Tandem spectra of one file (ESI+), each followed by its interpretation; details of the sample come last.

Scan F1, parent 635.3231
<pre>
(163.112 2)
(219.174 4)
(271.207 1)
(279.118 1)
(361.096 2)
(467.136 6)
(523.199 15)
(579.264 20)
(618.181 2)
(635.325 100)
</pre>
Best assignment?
Precursor loses C4H8 to 579.264. Low-mass fragments fit 163.112 C11H15O+. It comes off at 3.7 min.

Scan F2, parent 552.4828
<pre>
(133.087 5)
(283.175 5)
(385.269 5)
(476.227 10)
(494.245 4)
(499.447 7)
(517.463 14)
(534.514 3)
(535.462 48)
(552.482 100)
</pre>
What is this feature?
Tentative composition C30H66NO7+. It comes off at 4.5 min.

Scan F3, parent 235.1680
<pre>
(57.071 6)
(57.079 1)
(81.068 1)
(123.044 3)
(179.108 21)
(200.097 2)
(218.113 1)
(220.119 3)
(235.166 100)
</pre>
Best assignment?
Tentative formulas, best first: C15H23O2+ (44% of fragment height). It comes off at 3.1 min.

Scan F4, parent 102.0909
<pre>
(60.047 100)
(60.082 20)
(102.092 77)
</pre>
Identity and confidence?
Tentative composition C5H12NO+. It comes off at 3.3 min.

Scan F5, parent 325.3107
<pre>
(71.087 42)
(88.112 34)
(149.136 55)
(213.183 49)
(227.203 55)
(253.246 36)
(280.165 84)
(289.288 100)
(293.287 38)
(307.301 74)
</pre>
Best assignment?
Precursor loses H2O to 307.301. Tentative composition C21H41O2+. It comes off at 4.0 min.

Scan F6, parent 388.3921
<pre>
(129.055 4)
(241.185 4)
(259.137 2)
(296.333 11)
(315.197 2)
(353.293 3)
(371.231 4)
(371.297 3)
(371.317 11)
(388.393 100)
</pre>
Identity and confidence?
Ion formula C27H50N+; adduct and structure open. It comes off at 3.1 min.

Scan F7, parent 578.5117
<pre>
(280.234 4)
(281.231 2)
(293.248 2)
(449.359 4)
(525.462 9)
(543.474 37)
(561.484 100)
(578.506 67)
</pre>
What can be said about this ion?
Precursor loses NH3 to 561.484, H2O + NH3 to 543.474. It comes off at 4.2 min.

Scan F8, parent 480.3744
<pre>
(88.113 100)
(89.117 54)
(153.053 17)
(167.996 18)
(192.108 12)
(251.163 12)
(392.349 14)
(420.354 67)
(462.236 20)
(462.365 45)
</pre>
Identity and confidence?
Precursor loses H2O to 462.365, C2H4O2 to 420.354. Low-mass fragments fit 88.113 C5H14N+. It comes off at 4.1 min.

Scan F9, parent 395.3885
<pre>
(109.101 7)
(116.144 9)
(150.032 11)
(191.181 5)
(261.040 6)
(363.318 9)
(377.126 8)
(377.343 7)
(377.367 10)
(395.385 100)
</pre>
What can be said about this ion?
Low-mass fragments fit 116.144 C7H18N+, 109.101 C8H13+. It comes off at 3.8 min.

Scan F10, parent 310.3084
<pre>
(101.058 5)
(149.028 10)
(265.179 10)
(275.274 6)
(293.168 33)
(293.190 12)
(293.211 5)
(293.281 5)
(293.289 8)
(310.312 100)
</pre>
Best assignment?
Unknown. It comes off at 3.6 min.

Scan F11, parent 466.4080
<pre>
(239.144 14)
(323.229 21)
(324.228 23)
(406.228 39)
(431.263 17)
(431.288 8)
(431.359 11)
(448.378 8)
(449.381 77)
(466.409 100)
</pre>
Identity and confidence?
Precursor loses NH3 to 449.381. [M+NH4]+ of C25H52O6; a weak lead is CCCCCCCCCCCCCCCOCCOCCOCCOCCOCCO or something close to it. It comes off at 3.1 min.

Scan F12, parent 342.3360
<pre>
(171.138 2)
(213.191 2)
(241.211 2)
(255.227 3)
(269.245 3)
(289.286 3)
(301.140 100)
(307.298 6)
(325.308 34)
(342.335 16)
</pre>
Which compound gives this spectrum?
Tentative composition C21H44NO2+. The call may need more than this one scan. Much of the strong signal is not assigned to this ion. It comes off at 4.0 min.

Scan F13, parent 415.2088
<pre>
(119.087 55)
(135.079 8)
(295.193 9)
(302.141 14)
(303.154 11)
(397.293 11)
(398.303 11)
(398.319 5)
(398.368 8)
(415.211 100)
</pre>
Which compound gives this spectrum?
Ion formula C22H32NaO6+; adduct and structure open. It comes off at 3.3 min.

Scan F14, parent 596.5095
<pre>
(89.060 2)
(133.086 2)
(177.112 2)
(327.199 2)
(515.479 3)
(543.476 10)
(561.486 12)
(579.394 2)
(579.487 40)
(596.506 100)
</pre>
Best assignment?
Precursor loses NH3 to 579.487. Low-mass fragments fit 133.086 C6H13O3+. It comes off at 4.3 min.

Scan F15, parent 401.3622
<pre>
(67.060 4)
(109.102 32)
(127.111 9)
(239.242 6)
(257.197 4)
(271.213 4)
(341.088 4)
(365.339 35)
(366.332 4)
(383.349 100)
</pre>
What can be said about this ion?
Tentative composition C24H49O4+. Another ion of the same compound would help confirm this. It comes off at 3.6 min.

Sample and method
Source: Homo sapiens
Material: plasma
Method: reversed-phase LC-MS positive mode QTOF
Neuropathy: absent
Clinical group: normoglycemic
Project: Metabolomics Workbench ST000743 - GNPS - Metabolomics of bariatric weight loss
Tags: Metabolomics Workbench, ST000743, MS analysis
MassIVE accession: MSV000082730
